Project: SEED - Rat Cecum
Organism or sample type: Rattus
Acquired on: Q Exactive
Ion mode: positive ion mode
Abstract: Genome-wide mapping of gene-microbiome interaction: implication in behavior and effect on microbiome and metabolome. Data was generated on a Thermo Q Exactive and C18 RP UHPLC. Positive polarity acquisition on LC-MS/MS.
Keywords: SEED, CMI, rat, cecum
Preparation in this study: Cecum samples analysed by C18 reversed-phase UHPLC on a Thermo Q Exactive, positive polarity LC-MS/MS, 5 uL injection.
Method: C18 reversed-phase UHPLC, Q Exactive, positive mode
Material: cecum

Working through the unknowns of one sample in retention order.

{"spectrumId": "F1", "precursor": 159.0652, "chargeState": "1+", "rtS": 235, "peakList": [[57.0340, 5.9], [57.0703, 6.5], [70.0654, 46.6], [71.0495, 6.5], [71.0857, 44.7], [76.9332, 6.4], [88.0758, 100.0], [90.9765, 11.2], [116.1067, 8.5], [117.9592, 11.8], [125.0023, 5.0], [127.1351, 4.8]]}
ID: Reads as inorganic or metal-containing ion. A better scan would help confirm this. (p = 0.78)

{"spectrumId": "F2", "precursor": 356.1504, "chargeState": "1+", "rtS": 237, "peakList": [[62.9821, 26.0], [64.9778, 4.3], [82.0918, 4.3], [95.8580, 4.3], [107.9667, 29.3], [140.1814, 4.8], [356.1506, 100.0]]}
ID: Composition C15H27NNaO5S+; not identified further. This ion alone may not settle the call.

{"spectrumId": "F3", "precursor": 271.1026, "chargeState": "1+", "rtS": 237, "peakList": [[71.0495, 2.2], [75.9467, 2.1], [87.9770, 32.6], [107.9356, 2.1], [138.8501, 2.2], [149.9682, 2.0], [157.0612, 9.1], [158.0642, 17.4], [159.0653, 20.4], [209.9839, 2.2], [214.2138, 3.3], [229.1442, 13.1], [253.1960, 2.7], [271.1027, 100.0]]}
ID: Small ions: 71.0495 C4H7O+.

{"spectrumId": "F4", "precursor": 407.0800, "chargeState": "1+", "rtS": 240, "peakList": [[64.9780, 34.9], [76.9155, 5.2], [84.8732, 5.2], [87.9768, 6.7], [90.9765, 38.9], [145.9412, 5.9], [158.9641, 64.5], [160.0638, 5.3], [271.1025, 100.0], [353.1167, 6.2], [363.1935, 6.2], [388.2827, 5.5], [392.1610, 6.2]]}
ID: Reads as inorganic or metal-containing ion. (p = 0.80)

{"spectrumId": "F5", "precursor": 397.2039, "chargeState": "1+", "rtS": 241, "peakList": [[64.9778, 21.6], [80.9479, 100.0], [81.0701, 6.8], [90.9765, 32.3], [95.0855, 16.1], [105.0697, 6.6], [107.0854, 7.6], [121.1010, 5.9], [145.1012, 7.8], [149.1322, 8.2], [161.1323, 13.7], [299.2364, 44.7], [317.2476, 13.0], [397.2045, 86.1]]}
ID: Tentative composition C21H33O5S+.

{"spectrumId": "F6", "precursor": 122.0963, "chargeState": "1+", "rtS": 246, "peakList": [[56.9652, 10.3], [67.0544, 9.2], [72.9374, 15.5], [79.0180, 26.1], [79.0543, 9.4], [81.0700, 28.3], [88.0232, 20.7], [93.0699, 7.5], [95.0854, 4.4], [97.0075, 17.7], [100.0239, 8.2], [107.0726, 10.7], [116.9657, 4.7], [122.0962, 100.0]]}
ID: Composition C8H12N+; not identified further.

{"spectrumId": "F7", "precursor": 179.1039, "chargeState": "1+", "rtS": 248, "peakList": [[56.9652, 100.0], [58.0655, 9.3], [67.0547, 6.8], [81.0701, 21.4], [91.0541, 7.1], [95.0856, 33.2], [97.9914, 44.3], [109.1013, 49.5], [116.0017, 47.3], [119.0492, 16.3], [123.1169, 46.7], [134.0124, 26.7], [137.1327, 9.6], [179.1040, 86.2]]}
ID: Tentative composition C9H16NaO2+. This ion alone may not settle the call.

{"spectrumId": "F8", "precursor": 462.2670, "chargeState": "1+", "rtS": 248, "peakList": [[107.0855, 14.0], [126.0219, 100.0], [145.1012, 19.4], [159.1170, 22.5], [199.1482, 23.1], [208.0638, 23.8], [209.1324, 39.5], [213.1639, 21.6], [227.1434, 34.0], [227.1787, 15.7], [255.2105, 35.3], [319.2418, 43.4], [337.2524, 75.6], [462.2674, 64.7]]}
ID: Tentative composition C26H40NO4S+. (p = 0.64).
Peaks: 462.2674 = precursor | 337.2524 = C24H33O+ | 319.2418 = C24H31+ | 255.2105 = C19H27+ | 227.1787 = C17H23+ | 227.1434 = C16H19O+ | 213.1639 = C16H21+ | 209.1324 = C16H17+ | 208.0638 = C7H14NO4S+ | 199.1482 = C15H19+ | 159.1170 = C12H15+ | 145.1012 = C11H13+ | 126.0219 = C2H8NO3S+ | 107.0855 = C8H11+

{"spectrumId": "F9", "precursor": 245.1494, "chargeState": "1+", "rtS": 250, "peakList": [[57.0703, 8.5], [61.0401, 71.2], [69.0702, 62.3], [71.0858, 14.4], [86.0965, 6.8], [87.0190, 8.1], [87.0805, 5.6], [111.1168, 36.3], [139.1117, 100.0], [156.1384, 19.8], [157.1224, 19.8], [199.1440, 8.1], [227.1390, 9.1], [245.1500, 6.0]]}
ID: [M+H]+ of C11H20N2O4; best candidate, uncertain: 2-(carbamoylcarbamoyl)-2-ethyl-3-methylhexanoic acid, CCCC(C)C(CC)(C(=O)O)C(=O)NC(N)=O. (p = 0.67).
Peaks: 245.1500 = precursor | 227.1390 = C11H19N2O3+ loss of H2O | 199.1440 = C10H19N2O2+ loss of CH2O2 | 157.1224 = C9H17O2+ loss of C2H4N2O2 | 156.1384 = C9H18NO+ loss of C2H3NO3 | 139.1117 = C9H15O+ | 111.1168 = C8H15+ | 87.0805 = C5H11O+ | 87.0190 = C2H3N2O2+ | 86.0965 = C5H12N+ | 71.0858 = C5H11+ | 69.0702 = C5H9+ | 57.0703 = C4H9+
Ranked candidates for C11H20N2O4 [M+H]+: 67% 2-(carbamoylcarbamoyl)-2-ethyl-3-methylhexanoic acid, CCCC(C)C(CC)(C(=O)O)C(=O)NC(N)=O | 33% something else

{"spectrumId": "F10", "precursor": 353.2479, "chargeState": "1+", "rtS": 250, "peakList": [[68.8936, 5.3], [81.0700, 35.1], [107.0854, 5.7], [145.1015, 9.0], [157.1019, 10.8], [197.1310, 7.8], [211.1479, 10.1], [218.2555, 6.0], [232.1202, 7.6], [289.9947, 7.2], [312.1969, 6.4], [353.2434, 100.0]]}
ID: Small ions: 145.1015 C11H13+, 107.0854 C8H11+, 81.0700 C6H9+.

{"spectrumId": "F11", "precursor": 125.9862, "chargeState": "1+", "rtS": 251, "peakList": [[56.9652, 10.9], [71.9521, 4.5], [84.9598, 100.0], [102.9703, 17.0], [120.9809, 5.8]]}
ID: Likely calcium adduct ion: CaC3H4NO2+. (p = 0.65)

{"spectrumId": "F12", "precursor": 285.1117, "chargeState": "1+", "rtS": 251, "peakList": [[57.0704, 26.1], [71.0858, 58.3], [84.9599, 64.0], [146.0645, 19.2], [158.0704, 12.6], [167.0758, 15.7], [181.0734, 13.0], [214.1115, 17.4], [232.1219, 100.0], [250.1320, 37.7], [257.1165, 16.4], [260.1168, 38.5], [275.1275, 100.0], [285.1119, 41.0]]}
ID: Likely calcium adduct ion: CaC11H21N2O4+. (p = 0.53)

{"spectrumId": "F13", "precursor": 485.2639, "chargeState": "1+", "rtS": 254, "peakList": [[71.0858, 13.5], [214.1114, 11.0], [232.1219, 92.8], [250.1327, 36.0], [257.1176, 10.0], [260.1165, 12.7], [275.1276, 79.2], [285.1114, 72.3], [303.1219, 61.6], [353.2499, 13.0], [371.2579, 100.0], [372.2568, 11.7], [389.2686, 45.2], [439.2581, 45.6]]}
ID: Neutral losses: CH2O2 to 439.2581. Small ions: 71.0858 C5H11+.

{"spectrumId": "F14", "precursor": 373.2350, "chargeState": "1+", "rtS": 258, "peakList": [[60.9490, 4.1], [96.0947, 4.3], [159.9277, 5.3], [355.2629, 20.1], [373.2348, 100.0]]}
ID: Tentative composition C21H34NaO4+.

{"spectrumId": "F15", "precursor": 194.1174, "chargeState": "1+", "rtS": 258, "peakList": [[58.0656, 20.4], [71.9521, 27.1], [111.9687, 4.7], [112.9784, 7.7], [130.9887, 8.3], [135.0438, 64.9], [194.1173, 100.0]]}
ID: Ion C11H16NO2+, likely [M]+ of C11H16NO2; structure open. (p = 0.81).
Peaks: 194.1173 = precursor | 135.0438 = C8H7O2+ loss of C3H9N | 58.0656 = C3H8N+
Ranked candidates for C11H16NO2 [M]+: 48% (4-carboxyphenyl)methyl-trimethylazanium, C[N+](C)(C)Cc1ccc(C(=O)O)cc1 | 3% (3-carboxyphenyl)methyl-trimethylazanium, C[N+](C)(C)Cc1cccc(C(=O)O)c1 | 49% something else

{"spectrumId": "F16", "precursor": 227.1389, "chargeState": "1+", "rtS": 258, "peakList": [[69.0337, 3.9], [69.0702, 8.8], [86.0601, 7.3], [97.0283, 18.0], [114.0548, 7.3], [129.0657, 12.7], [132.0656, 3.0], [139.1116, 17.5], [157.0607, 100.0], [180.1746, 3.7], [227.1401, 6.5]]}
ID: [M+H]+ of C11H18N2O3, probably pentobarbital, CCCC(C)C1(CC)C(=O)NC(=O)NC1=O. Likely class: Diazines. (p = 0.83).
Peaks: 227.1401 = precursor | 157.0607 = C6H9N2O3+ from *C1(CC)C(=O)NC(=O)NC1=O | 139.1116 = C9H15O+ loss of C2H4N2O2 | 129.0657 = C5H9N2O2+ loss of C6H10O | 114.0548 = C5H8NO2+ | 97.0283 = C5H5O2+ | 86.0601 = C4H8NO+ | 69.0702 = C5H9+
Ranked candidates for C11H18N2O3 [M+H]+: 83% pentobarbital, CCCC(C)C1(CC)C(=O)NC(=O)NC1=O | 4% 5-ethyl-5-pentan-3-yl-1,3-diazinane-2,4,6-trione, CCC(CC)C1(CC)C(=O)NC(=O)NC1=O | 3% Amobarbital, CCC1(CCC(C)C)C(=O)N=C(O)NC1=O | 10% something else

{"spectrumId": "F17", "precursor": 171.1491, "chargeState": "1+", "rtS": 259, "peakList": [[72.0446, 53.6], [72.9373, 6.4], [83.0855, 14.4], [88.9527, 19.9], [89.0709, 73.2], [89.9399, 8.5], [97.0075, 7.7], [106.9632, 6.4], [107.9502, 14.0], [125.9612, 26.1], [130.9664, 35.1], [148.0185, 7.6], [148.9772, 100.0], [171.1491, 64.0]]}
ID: Tentative composition C9H19N2O+.

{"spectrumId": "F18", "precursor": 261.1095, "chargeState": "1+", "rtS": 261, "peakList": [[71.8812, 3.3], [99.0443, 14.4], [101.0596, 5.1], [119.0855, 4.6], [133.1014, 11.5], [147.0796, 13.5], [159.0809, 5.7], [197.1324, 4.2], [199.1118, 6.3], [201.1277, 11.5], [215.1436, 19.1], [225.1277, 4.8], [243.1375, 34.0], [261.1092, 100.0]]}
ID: Tentative composition C13H18NaO4+. A better scan would help confirm this.

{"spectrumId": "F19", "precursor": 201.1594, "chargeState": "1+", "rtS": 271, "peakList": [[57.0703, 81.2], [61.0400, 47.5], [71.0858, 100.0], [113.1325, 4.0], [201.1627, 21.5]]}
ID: Ion C10H21N2O2+, likely [M+H]+ of C10H20N2O2; structure open. (p = 0.89).
Peaks: 71.0858 = C5H11+ | 57.0703 = C4H9+

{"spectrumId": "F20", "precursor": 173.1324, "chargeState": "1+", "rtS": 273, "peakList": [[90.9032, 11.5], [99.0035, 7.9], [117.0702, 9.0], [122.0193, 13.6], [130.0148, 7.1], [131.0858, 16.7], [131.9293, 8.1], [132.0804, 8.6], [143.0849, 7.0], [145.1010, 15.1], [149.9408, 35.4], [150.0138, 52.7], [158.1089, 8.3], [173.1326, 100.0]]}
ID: Composition C13H17+; not identified further.

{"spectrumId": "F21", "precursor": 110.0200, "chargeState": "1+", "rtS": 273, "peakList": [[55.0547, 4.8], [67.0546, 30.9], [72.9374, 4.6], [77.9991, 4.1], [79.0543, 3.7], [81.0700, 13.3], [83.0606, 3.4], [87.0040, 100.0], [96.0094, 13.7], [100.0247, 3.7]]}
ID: Likely magnesium adduct ion: MgC2H4N3O+. A better scan would help confirm this. (p = 0.90)

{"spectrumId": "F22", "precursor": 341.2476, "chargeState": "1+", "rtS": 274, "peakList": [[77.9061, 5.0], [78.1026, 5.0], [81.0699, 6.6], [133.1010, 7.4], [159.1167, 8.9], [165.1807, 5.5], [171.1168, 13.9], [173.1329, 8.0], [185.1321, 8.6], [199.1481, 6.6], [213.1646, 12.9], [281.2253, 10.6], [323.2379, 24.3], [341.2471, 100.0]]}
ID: Composition C23H33O2+; not identified further. (p = 0.99).
Peaks: 341.2471 = precursor | 213.1646 = C16H21+ | 199.1481 = C15H19+ | 185.1321 = C14H17+ | 173.1329 = C13H17+ | 171.1168 = C13H15+ | 159.1167 = C12H15+ | 133.1010 = C10H13+ | 81.0699 = C6H9+

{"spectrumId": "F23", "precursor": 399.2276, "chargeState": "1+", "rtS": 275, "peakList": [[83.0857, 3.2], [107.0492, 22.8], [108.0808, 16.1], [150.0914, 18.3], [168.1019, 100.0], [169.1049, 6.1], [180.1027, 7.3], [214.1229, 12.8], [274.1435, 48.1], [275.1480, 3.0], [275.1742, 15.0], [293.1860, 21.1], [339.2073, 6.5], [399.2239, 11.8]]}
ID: Ion C23H31N2O4+, likely [M+H]+ of C23H30N2O4; structure open. (p = 0.84).
Peaks: 399.2239 = precursor | 339.2073 = C21H27N2O2+ loss of C2H4O2 | 293.1860 = C16H25N2O3+ | 274.1435 = C16H20NO3+ | 214.1229 = C14H16NO+ | 180.1027 = C10H14NO2+ | 168.1019 = C9H14NO2+ | 150.0914 = C9H12NO+ | 108.0808 = C7H10N+ | 107.0492 = C7H7O+

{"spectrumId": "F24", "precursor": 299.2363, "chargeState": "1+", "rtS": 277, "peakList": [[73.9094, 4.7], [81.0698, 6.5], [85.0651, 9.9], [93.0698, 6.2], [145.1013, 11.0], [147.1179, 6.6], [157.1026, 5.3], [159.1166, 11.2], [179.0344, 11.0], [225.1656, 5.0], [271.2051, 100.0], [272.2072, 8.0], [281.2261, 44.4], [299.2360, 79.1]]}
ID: Composition C21H31O+; not identified further. Likely class: Steroids and steroid derivatives. A better scan would help confirm this. (p = 0.96).
Peaks: 299.2360 = precursor | 281.2261 = C21H29+ loss of H2O | 271.2051 = C19H27O+ loss of C2H4 | 159.1166 = C12H15+ | 145.1013 = C11H13+ | 93.0698 = C7H9+ | 85.0651 = C5H9O+ | 81.0698 = C6H9+

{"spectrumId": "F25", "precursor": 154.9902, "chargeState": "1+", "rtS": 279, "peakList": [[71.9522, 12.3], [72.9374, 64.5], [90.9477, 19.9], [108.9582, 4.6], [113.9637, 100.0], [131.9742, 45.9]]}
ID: Reads as inorganic or metal-containing ion. (p = 0.80)

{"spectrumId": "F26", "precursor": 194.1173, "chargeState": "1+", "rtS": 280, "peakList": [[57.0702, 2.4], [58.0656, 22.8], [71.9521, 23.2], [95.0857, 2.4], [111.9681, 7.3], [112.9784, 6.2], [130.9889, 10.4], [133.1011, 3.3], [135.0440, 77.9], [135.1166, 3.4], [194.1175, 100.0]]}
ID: Ion C11H16NO2+, likely [M]+ of C11H16NO2; structure open. (p = 0.80).
Peaks: 194.1175 = precursor | 135.1166 = C10H15+ loss of CHNO2 | 135.0440 = C8H7O2+ loss of C3H9N | 133.1011 = C10H13+ loss of CH3NO2 | 58.0656 = C3H8N+
Ranked candidates for C11H16NO2 [M]+: 48% (4-carboxyphenyl)methyl-trimethylazanium, C[N+](C)(C)Cc1ccc(C(=O)O)cc1 | 3% (3-carboxyphenyl)methyl-trimethylazanium, C[N+](C)(C)Cc1cccc(C(=O)O)c1 | 49% something else

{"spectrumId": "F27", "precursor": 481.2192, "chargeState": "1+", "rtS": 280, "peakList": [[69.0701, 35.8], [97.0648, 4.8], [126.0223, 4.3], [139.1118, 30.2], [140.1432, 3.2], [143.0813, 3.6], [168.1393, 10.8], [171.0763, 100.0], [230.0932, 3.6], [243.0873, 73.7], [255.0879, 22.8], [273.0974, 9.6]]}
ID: Small ions: 171.0763 C7H11N2O3+, 139.1118 C9H15O+, 69.0701 C5H9+.

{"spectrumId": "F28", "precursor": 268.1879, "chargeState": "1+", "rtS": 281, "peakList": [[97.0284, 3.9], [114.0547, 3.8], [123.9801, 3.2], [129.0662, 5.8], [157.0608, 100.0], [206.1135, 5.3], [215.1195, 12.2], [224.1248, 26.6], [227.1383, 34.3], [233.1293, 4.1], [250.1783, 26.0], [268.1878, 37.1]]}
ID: Neutral losses: H2O to 250.1783.

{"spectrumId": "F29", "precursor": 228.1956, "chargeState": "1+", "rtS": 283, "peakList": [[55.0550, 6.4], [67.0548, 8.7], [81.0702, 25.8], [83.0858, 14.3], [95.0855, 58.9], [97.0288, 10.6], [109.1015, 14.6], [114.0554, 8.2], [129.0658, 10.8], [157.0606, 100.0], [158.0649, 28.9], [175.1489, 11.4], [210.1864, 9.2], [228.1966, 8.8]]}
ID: Composition C13H26NO2+; not identified further.
